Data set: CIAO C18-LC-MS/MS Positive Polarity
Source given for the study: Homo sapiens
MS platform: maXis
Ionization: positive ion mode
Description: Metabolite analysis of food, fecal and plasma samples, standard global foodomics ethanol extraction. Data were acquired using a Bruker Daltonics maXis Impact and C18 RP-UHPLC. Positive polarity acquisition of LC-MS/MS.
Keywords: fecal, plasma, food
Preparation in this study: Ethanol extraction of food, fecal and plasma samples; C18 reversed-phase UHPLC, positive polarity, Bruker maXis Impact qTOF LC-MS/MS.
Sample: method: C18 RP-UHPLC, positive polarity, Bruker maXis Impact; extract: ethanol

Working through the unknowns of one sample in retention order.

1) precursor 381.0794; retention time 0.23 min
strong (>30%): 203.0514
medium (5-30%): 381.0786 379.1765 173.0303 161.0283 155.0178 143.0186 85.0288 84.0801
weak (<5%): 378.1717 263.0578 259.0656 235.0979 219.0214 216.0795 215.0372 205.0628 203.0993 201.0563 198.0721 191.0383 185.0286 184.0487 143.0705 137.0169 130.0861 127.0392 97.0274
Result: Tentative composition C15H18NaO10+. (p = 0.79).
Peak assignments: m/z 85.0288 C4H5O2+; m/z 97.0274 C5H5O2+; m/z 127.0392 C6H7O3+; m/z 143.0186 C2H7O7+; m/z 143.0705 C7H11O3+; m/z 155.0178 C3H7O7+; m/z 185.0286 C4H9O8+ (C11H9NaO2 lost); m/z 203.0514 C6H12NaO6+ (C9H6O4 lost); m/z 259.0656 C7H15O10+ (C8H3Na lost); m/z 381.0786 C15H18NaO10+ (precursor)

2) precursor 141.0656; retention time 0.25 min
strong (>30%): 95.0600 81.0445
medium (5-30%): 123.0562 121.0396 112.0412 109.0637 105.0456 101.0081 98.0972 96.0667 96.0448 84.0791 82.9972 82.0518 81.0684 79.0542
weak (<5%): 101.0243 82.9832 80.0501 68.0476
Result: C6H9N2O2+; most likely C6H8N2O2 as [M+H]+. No structure assigned. A better scan would help confirm this. (p = 0.92).
Peak assignments: m/z 80.0501 C5H6N+ (CH3NO2 lost); m/z 81.0445 C4H5N2+ (C2H4O2 lost); m/z 95.0600 C5H7N2+ (CH2O2 lost); m/z 96.0448 C5H6NO+ (CH3NO lost)
Candidates for C6H8N2O2 [M+H]+, with the chance of each: imidazole propionate, O=C(O)CCc1c[nH]cn1, p=32%; 1-hydroxy-3-(1H-imidazol-4-yl)propan-2-one, O=C(CO)Cc1c[nH]cn1, p=3%; not listed, p=65%

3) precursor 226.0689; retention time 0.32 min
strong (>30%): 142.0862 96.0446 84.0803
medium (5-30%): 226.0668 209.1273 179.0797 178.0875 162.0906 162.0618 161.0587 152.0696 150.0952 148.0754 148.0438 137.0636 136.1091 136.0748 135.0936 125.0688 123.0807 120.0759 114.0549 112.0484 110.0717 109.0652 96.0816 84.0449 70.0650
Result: C8H13NNaO5+; most likely C8H13NO5 as [M+Na]+. No structure assigned. Another ion of the same compound would help confirm this. (p = 0.79).
Peak assignments: m/z 70.0650 C4H8N+ (C4H5NaO5 lost); m/z 84.0449 C4H6NO+ (C4H7NaO4 lost); m/z 84.0803 C5H10N+ (C3H3NaO5 lost); m/z 96.0446 C5H6NO+ (C3H7NaO4 lost); m/z 109.0652 C7H9O+ (CH4NNaO4 lost); m/z 114.0549 C5H8NO2+ (C3H5NaO3 lost); m/z 142.0862 C7H12NO2+ (CHNaO3 lost); m/z 152.0696 C8H10NO2+ (H3NaO3 lost); m/z 226.0668 C8H13NNaO5+ (precursor)

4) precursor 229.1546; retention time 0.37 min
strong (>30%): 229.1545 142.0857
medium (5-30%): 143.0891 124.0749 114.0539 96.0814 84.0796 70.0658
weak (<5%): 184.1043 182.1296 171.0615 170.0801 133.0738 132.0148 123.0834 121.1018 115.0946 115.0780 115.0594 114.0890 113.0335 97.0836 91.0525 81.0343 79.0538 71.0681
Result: Tentatively Tmap, CC(C(=O)N1CCCC1C(=O)[O-])[N+](C)(C)C (C11H21N2O3, [M]+). A better scan would help confirm this. (p = 0.59).
Peak assignments: m/z 70.0658 C4H8N+ (C7H13NO3 lost); m/z 84.0796 C5H10N+ (C6H11NO3 lost); m/z 96.0814 C6H10N+ (C5H11NO3 lost); m/z 114.0539 C5H8NO2+ (C6H13NO lost); m/z 124.0749 C7H10NO+ (C4H11NO2 lost); m/z 142.0857 C7H12NO2+ (C4H9NO lost); m/z 170.0801 C8H12NO3+ (C3H9N lost); m/z 229.1545 C11H21N2O3+ (precursor)
Candidates, with the chance of each: Tmap, CC(C(=O)N1CCCC1C(=O)[O-])[N+](C)(C)C as [M]+, p=59%; C[N+](C)(C)CCC(=O)N1CCCC1C(=O)O as [M]+ (in silico), p=3%; not listed, p=38%

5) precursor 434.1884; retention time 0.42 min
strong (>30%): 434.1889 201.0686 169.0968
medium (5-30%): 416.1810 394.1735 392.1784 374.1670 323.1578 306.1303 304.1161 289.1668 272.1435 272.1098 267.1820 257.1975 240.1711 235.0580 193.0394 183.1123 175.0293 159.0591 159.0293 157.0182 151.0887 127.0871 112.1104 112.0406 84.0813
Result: C17H32N5O4S2+; most likely C17H31N5O4S2 as [M+H]+. No structure assigned. A better scan would help confirm this. (p = 0.81).
Peak assignments: m/z 84.0813 C5H10N+; m/z 127.0871 C6H11N2O+; m/z 157.0182 C4H5N4OS+; m/z 159.0591 C6H11N2OS+; m/z 169.0968 C8H13N2O2+; m/z 183.1123 C9H15N2O2+; m/z 257.1975 C12H25N4O2+ (C5H7NO2S2 lost); m/z 306.1303 C12H24N3O2S2+ (C5H8N2O2 lost); m/z 374.1670 C15H28N5O2S2+ (C2H4O2 lost); m/z 392.1784 C15H30N5O3S2+ (C2H2O lost); m/z 434.1889 C17H32N5O4S2+ (precursor)

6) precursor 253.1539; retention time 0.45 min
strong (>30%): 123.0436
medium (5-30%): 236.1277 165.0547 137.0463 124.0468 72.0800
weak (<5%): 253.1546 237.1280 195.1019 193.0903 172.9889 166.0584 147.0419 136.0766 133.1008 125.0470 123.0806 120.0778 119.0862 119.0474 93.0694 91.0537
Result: [M+H]+ of C13H20N2O3, probably N-(4-aminobutyl)-3-(3,4-dihydroxyphenyl)propanimidic acid, NCCCCNC(=O)CCc1ccc(O)c(O)c1. Class: Phenols. (p = 0.72).
Peak assignments: m/z 72.0800 C4H10N+ (piece *CCCCN); m/z 165.0547 C9H9O3+ (piece *C(=O)CCc1ccc(O)c(O)c1); m/z 236.1277 C13H18NO3+ (NH3 lost); m/z 253.1546 C13H21N2O3+ (precursor)
Candidates for C13H20N2O3 [M+H]+, with the chance of each: N-(4-aminobutyl)-3-(3,4-dihydroxyphenyl)propanimidic acid, NCCCCNC(=O)CCc1ccc(O)c(O)c1, p=72%; not listed, p=28%

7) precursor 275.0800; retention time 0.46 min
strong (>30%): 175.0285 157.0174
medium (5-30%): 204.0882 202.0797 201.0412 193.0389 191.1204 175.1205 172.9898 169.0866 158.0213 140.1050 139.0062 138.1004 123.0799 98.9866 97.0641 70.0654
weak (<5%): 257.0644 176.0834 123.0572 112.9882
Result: Likely metal adduct ion. (p = 0.50)

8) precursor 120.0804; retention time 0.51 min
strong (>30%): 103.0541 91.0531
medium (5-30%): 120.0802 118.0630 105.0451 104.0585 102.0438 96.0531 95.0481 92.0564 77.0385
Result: Ion formula C8H10N+; adduct and structure open. A better scan would help confirm this. (p = 0.94).
Peak assignments: m/z 77.0385 C6H5+ (C2H5N lost); m/z 91.0531 C7H7+ (CH3N lost); m/z 103.0541 C8H7+ (NH3 lost); m/z 120.0802 C8H10N+ (precursor)

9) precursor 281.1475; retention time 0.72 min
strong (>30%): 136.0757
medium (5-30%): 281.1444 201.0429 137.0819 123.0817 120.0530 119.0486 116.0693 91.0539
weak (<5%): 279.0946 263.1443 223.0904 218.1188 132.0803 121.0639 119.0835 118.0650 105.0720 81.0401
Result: By mass alone: 91.0539 C7H7+. Commonly read as 91.0539 (benzyl or tropylium), though other structures fit.

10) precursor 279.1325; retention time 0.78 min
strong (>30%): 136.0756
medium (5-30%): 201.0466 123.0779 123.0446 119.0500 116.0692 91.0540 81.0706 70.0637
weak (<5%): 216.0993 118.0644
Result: Tentatively tyrosyl-proline, NC(Cc1ccc(O)cc1)C(=O)N1CCCC1C(=O)O or a related isomer (C14H18N2O4, [M+H]+). A better scan would help confirm this. (p = 0.62).
Peak assignments: m/z 81.0706 C6H9+ (C8H10N2O4 lost); m/z 91.0540 C7H7+ (C7H12N2O4 lost); m/z 118.0644 C8H8N+ (C6H11NO4 lost); m/z 136.0756 C8H10NO+ (C6H9NO3 lost)
Candidates for C14H18N2O4 [M+H]+, with the chance of each: tyrosyl-proline, NC(Cc1ccc(O)cc1)C(=O)N1CCCC1C(=O)O, p=44%; not listed, p=56%

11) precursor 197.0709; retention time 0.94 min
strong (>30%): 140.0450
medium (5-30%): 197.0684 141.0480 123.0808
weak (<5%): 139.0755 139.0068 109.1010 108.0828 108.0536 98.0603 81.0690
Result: Unassigned.

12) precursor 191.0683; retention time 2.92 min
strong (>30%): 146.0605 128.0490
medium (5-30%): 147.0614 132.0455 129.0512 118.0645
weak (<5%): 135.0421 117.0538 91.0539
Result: By mass alone: 128.0490 C9H6N+, 118.0645 C8H8N+.

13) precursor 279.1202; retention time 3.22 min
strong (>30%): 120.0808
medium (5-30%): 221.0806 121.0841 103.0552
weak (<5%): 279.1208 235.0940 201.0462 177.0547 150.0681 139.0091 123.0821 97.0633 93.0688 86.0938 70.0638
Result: By mass alone: 120.0808 C8H10N+. Commonly read as 120.0808 (phenylalanine immonium), though other structures fit.

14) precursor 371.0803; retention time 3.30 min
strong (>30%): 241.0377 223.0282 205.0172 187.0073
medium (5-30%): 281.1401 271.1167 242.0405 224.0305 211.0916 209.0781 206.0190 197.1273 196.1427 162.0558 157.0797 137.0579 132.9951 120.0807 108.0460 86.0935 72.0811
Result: By mass alone: 120.0807 C8H10N+, 72.0811 C4H10N+.

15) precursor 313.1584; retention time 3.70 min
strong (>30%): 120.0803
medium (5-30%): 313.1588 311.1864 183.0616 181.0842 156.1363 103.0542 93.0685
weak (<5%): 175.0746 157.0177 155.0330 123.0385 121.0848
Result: C15H25N2O3S+; most likely C15H24N2O3S as [M+H]+. No structure assigned. A better scan would help confirm this. (p = 0.72).
Peak assignments: m/z 103.0542 C8H7+; m/z 120.0803 C8H10N+ (C7H15NO3S lost); m/z 313.1588 C15H25N2O3S+ (precursor)

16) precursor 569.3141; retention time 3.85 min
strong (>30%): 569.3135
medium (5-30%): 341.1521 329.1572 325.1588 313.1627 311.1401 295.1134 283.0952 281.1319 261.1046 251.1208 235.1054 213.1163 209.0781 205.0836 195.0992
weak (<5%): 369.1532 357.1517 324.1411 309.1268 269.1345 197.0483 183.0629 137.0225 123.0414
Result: Tentative composition C24H50NaO13+. Another ion of the same compound would help confirm this.

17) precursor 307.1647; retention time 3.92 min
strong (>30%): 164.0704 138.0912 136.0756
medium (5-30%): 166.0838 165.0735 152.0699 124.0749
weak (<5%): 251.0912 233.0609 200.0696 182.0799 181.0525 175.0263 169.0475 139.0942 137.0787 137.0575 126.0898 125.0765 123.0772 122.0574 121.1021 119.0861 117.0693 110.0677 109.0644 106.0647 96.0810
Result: Tentative composition C16H23N2O4+. A better scan would help confirm this. (p = 0.75).
Peak assignments: m/z 124.0749 C7H10NO+ (C9H13NO3 lost); m/z 136.0756 C8H10NO+ (C8H13NO3 lost); m/z 138.0912 C8H12NO+ (C8H11NO3 lost); m/z 152.0699 C8H10NO2+ (C8H13NO2 lost); m/z 164.0704 C9H10NO2+ (C7H13NO2 lost)

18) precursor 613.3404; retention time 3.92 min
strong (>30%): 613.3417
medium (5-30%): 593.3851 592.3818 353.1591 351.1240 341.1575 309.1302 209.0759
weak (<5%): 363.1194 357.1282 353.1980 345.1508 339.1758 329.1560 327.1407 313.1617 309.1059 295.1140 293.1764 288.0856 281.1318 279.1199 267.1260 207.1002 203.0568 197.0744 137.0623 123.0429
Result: Ion formula C26H54NaO14+; adduct and structure open. Another ion of the same compound would help confirm this.

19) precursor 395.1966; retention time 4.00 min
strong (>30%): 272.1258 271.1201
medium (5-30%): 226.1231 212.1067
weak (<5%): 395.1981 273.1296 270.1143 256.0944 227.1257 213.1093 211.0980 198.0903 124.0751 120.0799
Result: Tentative composition C23H27N2O4+. (p = 0.81).
Peak assignments: m/z 212.1067 C14H14NO+ (C9H13NO3 lost); m/z 226.1231 C15H16NO+ (C8H11NO3 lost); m/z 271.1201 C16H17NO3+•; m/z 395.1981 C23H27N2O4+ (precursor)
